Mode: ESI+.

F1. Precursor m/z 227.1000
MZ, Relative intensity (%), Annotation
84.0446, 51, C4H6NO+
93.0700, 1, 
100.1122, 24, 
116.0707, 100, C5H10NO2+
163.0761, 1, 
181.0976, 15, C9H13N2O2+ (loss of CH2O2)
209.0931, 13, C10H13N2O3+ (loss of H2O)
209.1655, 8, 
227.1037, 31, C10H15N2O4+ (precursor)
Interpretation: C10H15N2O4+; most likely C10H14N2O4 as [M+H]+. No structure assigned. (p = 0.79). Retention time: 97 s.

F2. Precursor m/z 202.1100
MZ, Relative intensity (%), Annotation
90.0551, 10, C3H8NO2+
95.0492, 15, C6H7O+
98.0237, 20, C4H4NO2+
116.0343, 32, C4H6NO3+ (loss of C5H10O)
124.0758, 65, C7H10NO+ (loss of C2H6O3)
128.0341, 13, C5H6NO3+ (loss of C4H10O)
142.0864, 29, C7H12NO2+ (loss of C2H4O2)
166.0852, 10, 
184.0969, 66, C9H14NO3+ (loss of H2O)
202.1075, 100, C9H16NO4+ (precursor)
Interpretation: C9H16NO4+; most likely C9H15NO4 as [M+H]+. No structure assigned. (p = 0.78). Retention time: 212 s.

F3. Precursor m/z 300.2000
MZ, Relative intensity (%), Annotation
87.0442, 100, C4H7O2+
131.0704, 18, C6H11O3+
156.1384, 1, 
219.1232, 26, C10H19O5+ (loss of C2H11NO2)
237.1335, 9, C10H21O6+ (loss of C2H9NO)
268.0829, 1, 
Interpretation: [M+NH4]+ of C12H26O7; a weak lead is Hexaethylene glycol, OCCOCCOCCOCCOCCOCCO or something close to it. (p = 0.61). Retention time: 218 s.
Possible structures for C12H26O7 [M+NH4]+ (probability): Hexaethylene glycol, OCCOCCOCCOCCOCCOCCO (0.30); not listed (0.70)

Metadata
Species: Pseudo-nitzschia delicatissima
Acquired on: Q-Exactive
Study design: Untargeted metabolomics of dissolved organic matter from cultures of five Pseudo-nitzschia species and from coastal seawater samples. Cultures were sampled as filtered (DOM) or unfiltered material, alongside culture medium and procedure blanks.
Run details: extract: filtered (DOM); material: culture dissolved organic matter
Project: Pseudonitzschia Metabolomes
Repository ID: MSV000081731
